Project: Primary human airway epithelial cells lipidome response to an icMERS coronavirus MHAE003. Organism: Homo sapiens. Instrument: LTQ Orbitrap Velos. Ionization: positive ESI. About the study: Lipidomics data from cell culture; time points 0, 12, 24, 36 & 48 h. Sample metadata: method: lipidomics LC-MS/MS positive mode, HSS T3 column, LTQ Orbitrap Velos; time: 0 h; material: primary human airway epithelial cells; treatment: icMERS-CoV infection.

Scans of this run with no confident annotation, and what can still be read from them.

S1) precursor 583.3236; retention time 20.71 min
155.0103 (100) "C3H8O5P+", 341.3046 (55) "C21H41O3+", 98.9841 (17) "H4O4P+", 95.0856 (8) "C7H11+", 267.2682 (8) "C18H35O+", 317.0644 (7), 109.1008 (7) "C8H13+", 109.0291 (6) "C6H5O2+", 525.2797 (5) "C24H46O10P+ (C3H6O lost)", 498.2599 (5), 97.1017 (4) "C7H13+", 437.2024 (4), 514.4212 (4), 542.2567 (3), 266.8597 (3)
Interpretation: Likely the lipid LPI 18:0 (C27H53O12P, [M+H-H2O]+). Confidence 0.78.

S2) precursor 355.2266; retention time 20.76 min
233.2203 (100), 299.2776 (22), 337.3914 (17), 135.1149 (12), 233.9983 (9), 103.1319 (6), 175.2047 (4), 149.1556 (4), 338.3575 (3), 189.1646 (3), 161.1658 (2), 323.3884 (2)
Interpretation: Ion formula C23H31O3+; adduct and structure open. This scan alone may not settle the call. Some main peaks are unassigned, so the spectrum may be mixed.

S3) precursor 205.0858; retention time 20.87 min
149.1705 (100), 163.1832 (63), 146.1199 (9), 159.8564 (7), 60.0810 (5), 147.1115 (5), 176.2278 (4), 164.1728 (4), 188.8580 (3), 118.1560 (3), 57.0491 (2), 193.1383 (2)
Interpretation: Ion formula C12H13O3+; adduct and structure open. This scan alone may not settle the call. Some main peaks are unassigned, so the spectrum may be mixed.

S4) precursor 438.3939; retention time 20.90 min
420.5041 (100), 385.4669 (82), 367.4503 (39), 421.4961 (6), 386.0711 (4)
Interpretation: Ion formula C27H52NO3+; adduct and structure open. This scan alone may not settle the call. Some main peaks are unassigned, so the spectrum may be mixed.

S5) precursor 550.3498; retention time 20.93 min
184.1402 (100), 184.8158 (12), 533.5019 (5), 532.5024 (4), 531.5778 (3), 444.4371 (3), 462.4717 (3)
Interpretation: Tentative composition C27H53NO8P+. This scan alone may not settle the call. Some main peaks are unassigned, so the spectrum may be mixed.

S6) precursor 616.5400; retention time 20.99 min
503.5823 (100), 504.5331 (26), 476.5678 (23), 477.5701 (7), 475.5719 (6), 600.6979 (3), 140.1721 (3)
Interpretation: Likely inorganic or metal-containing ion. Confidence 0.80.

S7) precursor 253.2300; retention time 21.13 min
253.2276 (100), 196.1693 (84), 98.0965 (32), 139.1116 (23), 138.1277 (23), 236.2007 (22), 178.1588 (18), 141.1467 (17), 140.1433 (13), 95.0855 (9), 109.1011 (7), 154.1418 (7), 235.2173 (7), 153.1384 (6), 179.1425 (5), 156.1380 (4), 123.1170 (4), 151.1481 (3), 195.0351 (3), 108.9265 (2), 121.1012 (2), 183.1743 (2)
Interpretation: Unknown.

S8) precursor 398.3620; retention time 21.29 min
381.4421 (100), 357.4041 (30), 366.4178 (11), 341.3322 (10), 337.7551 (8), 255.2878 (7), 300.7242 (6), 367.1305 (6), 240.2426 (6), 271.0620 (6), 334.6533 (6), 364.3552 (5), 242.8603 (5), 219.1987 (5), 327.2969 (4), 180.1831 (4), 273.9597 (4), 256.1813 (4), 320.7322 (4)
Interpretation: Ion formula C24H48NO3+; adduct and structure open. This scan alone may not settle the call.

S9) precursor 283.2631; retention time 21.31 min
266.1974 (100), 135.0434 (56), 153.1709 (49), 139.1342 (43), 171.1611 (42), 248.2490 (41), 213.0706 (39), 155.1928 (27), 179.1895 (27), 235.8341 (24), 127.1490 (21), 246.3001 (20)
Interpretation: Ion formula C18H35O2+; adduct and structure open. This scan alone may not settle the call. Some main peaks are unassigned, so the spectrum may be mixed.

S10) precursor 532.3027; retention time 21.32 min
103.0390 (100) "C4H7O3+", 391.2839 (61) "C24H39O4+ (C2H8NO4P lost)", 271.2417 (22) "C20H31+", 157.0494 (20) "C7H9O4+", 205.1950 (11) "C15H25+", 121.1011 (11) "C9H13+", 93.0700 (10) "C7H9+", 332.2942 (9) "C22H38NO+", 107.0855 (9) "C8H11+", 135.1166 (8) "C10H15+", 95.0858 (8) "C7H11+", 473.2629 (7), 133.1010 (7) "C10H13+", 109.1010 (5) "C8H13+", 447.2248 (5), 159.1165 (5) "C12H15+", 225.1117 (5) "C12H17O4+", 131.0853 (5) "C10H11+", 104.1070 (5) "C5H14NO+", 105.0700 (4) "C8H9+", 123.1169 (4) "C9H15+", 119.0858 (4)
Interpretation: Tentative composition C26H47NO8P+. Class: Glycerophospholipids. Confidence 0.83.

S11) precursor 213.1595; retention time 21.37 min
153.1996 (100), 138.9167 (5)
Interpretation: Tentative composition C11H21N2O2+. Some main peaks are unassigned, so the spectrum may be mixed.

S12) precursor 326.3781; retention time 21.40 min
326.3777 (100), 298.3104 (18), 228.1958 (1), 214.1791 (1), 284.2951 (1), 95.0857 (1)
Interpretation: Tentative composition C22H48N+. This scan alone may not settle the call.

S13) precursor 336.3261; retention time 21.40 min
319.2996 (100) "C22H39O+ (NH3 lost)", 336.3259 (96) "precursor", 301.2888 (56) "C22H37+ (H2O + NH3 lost)", 95.0856 (22) "C7H11+", 109.1012 (21) "C8H13+", 123.1169 (16) "C9H15+", 97.1013 (16) "C7H13+", 121.1012 (12) "C9H13+", 135.1169 (12) "C10H15+", 114.0914 (11) "C6H12NO+", 111.1169 (10) "C8H15+", 128.1070 (10) "C7H14NO+", 137.1324 (9) "C10H17+ (C12H25NO lost)", 161.1324 (9) "C12H17+ (C10H25NO lost)", 149.1323 (8) "C11H17+ (C11H25NO lost)", 133.1012 (8) "C10H13+", 147.1169 (8) "C11H15+ (C11H27NO lost)", 142.1226 (8) "C8H16NO+ (C14H26 lost)", 175.1478 (7) "C13H19+ (C9H23NO lost)", 156.1384 (6) "C9H18NO+ (C13H24 lost)", 100.0758 (6) "C5H10NO+", 240.2322 (6) "C15H30NO+ (C7H12 lost)"
Interpretation: Tentatively the lipid FA 22:2 amide (C22H41NO, [M+H]+). Confidence 0.81.

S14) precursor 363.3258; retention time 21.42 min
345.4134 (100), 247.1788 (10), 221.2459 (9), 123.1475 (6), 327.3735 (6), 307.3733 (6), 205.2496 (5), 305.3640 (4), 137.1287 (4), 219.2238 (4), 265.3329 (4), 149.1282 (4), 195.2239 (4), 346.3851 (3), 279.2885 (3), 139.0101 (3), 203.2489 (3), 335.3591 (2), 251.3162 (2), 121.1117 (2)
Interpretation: Tentative composition C24H43O2+. This scan alone may not settle the call. Some main peaks are unassigned, so the spectrum may be mixed.

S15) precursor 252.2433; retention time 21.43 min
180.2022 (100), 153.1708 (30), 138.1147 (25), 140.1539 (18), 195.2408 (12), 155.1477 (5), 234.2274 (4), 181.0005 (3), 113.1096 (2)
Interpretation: Ion formula C15H30N3+; adduct and structure open. This scan alone may not settle the call. Some main peaks are unassigned, so the spectrum may be mixed.

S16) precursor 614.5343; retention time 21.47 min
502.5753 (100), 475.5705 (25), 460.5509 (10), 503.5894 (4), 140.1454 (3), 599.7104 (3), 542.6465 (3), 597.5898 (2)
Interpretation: Likely inorganic or metal-containing ion. This scan alone may not settle the call. Confidence 0.74.

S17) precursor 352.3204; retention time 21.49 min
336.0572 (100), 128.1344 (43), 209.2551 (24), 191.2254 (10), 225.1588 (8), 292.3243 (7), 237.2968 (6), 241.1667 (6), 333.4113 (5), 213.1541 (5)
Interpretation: Ion formula C22H42NO2+; adduct and structure open. This scan alone may not settle the call. Some main peaks are unassigned, so the spectrum may be mixed.

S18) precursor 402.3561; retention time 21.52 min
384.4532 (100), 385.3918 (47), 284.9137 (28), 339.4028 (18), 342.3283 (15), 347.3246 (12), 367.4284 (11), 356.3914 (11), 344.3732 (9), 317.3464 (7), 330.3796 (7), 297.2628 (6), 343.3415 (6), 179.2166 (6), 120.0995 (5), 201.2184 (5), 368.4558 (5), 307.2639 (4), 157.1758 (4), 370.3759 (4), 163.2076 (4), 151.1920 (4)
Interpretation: Tentative composition C23H48NO4+. This scan alone may not settle the call.

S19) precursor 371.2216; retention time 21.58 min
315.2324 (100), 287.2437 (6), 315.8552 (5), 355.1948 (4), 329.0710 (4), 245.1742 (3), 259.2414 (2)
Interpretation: Tentative formulas, best first: C23H31O4+ 0.62.

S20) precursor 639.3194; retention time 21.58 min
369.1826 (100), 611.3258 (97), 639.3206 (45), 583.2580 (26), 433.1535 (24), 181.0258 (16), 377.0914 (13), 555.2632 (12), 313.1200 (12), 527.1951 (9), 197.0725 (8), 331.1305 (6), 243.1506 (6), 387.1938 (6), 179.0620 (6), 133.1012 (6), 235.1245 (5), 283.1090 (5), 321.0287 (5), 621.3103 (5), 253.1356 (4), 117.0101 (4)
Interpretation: Neutral losses: CO to 611.3258, C4H8 to 583.2580. Tentative formulas, best first: C33H53O8P2+ 0.54. If right, neutral C33H52O8P2, [M+H]+. Under C33H53O8P2+: main product ions: 621.3103 C33H51O7P2+, 611.3258 C32H53O7P2+, 583.2580 C29H45O8P2+, 555.2632 C28H45O7P2+, 527.1951 C25H37O8P2+, 433.1535 C19H31O7P2+, 377.0914 C15H23O7P2+, 369.1826 C19H30O5P+, 321.0287 C11H15O7P2+, 313.1200 C15H22O5P+, 283.1090 C14H20O4P+, 181.0258 C5H10O5P+, 133.1012 C10H13+.

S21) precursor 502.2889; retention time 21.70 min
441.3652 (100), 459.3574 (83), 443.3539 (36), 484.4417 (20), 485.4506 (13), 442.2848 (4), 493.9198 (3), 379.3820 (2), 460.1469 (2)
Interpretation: Ion formula C23H46NNaO7P+; adduct and structure open. This scan alone may not settle the call. Some main peaks are unassigned, so the spectrum may be mixed.

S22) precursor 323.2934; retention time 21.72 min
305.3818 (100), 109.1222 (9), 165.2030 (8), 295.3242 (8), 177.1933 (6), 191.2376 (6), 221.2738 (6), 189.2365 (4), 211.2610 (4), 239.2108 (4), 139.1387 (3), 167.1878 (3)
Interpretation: Ion formula C21H39O2+; adduct and structure open. This scan alone may not settle the call. Some main peaks are unassigned, so the spectrum may be mixed.
